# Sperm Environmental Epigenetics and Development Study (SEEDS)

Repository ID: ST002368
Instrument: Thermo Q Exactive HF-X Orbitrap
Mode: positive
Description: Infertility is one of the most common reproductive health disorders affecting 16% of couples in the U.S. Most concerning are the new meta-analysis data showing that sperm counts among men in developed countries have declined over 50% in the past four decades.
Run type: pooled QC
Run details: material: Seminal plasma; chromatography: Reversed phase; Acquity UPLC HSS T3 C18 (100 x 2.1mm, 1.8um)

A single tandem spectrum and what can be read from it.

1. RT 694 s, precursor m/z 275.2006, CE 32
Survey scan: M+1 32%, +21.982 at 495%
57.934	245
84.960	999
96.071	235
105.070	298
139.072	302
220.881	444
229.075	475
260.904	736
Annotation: The ion is C18H27O2+. This scan alone may not settle the call.
